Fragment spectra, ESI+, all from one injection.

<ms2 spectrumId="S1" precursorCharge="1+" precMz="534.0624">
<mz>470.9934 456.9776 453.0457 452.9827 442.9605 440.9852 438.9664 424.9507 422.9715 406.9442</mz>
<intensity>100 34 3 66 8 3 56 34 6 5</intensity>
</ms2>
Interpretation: Likely inorganic or metal-containing ion. Estimated probability 0.80. Retention time: 7.4 min.

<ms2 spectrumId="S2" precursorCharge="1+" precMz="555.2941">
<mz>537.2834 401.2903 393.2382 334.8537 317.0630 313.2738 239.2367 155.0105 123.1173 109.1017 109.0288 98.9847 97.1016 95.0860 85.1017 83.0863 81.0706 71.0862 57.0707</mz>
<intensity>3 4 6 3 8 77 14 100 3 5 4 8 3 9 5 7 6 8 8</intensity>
<ann>"" "" "" "" "" "C19H37O3+" "" "C3H8O5P+" "" "C8H13+" "C6H5O2+" "H4O4P+" "" "C7H11+" "C6H13+" "C6H11+" "C6H9+" "C5H11+" "C4H9+"</ann>
</ms2>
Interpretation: Probably LPI 16:0, C25H49O12P, as [M+H-H2O]+. Estimated probability 0.72. Retention time: 7.3 min.

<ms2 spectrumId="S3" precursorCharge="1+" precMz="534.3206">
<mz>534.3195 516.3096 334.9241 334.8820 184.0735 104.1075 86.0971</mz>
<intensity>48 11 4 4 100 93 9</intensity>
<ann>"C26H49NO8P+ (precursor)" "C26H47NO7P+" "" "" "C5H15NO4P+" "C5H14NO+" "C5H12N+"</ann>
</ms2>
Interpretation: Probably PC 18:2, C26H48NO8P, as [M+H]+. Estimated probability 0.88. Retention time: 6.9 min.

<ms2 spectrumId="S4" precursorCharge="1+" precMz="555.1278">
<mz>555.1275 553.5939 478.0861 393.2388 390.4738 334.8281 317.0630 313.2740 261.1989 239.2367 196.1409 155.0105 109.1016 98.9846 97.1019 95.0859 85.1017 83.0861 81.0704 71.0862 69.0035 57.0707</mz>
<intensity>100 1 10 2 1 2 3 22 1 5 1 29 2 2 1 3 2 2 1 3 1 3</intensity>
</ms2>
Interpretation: By mass alone: 109.1016 C8H13+, 95.0859 C7H11+, 85.1017 C6H13+, 83.0861 C6H11+, 71.0862 C5H11+. Retention time: 7.5 min.

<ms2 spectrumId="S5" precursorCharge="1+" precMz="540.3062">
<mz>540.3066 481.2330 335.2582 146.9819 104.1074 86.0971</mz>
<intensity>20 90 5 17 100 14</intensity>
<ann>"C26H48NNaO7P+ (precursor)" "C23H39NaO7P+" "C21H35O3+" "C2H5NaO4P+" "C5H14NO+" "C5H12N+"</ann>
</ms2>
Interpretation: Likely formula C26H48NO7P ([M+Na]+, ion C26H48NNaO7P+). Class: Glycerophospholipids. Estimated probability 0.99. Retention time: 7.6 min.

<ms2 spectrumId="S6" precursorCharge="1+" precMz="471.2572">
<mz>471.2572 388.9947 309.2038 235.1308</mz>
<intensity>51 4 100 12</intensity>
<ann>"C22H40NaO9+ (precursor)" "" "C16H30NaO4+" "C12H20NaO3+"</ann>
</ms2>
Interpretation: Ion formula probably C22H40NaO9+. Estimated probability 0.53. Retention time: 7.2 min.

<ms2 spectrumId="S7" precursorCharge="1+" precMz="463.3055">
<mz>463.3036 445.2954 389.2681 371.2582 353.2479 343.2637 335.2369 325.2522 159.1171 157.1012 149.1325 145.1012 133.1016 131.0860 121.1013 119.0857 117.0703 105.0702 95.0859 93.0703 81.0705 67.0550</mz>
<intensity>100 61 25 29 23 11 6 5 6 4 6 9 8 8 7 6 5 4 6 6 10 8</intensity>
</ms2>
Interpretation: Mass differences fit H2O to 445.2954. By mass alone: 159.1171 C12H15+, 149.1325 C11H17+, 145.1012 C11H13+, 133.1016 C10H13+, 131.0860 C10H11+, 121.1013 C9H13+, 119.0857 C9H11+, 117.0703 C9H9+, 105.0702 C8H9+, 95.0859 C7H11+, 93.0703 C7H9+, 81.0705 C6H9+. Retention time: 7.4 min.

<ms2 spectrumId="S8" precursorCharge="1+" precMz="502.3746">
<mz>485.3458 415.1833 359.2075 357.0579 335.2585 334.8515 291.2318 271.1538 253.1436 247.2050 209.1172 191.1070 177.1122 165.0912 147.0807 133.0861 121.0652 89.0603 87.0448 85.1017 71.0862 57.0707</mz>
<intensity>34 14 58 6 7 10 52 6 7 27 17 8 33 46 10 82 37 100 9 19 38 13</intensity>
<ann>"" "" "C18H31O7+" "" "" "" "" "" "C14H21O4+" "" "C12H17O3+" "C12H15O2+" "" "C10H13O2+" "C10H11O+" "" "C8H9O+" "" "C4H7O2+" "C6H13+" "C5H11+" "C4H9+"</ann>
</ms2>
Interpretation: Tentatively CCCCCCCCCc1ccc(OCCOCCOCCOCCOCCOCCO)cc1 or a related isomer (C27H48O7, [M+NH4]+). Class: Benzene and substituted derivatives. Estimated probability 0.51. Retention time: 7.3 min.
Possible structures for C27H48O7 [M+NH4]+ (probability): 0.21 CCCCCCC(C)(C)c1ccc(OCCOCCOCCOCCOCCOCCO)cc1; 0.14 CCCCCCCCCc1ccc(OCCOCCOCCOCCOCCOCCO)cc1; 0.65 something else

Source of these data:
Source: Betula papyrifera
Acquired on: Orbitrap Fusion
Sample: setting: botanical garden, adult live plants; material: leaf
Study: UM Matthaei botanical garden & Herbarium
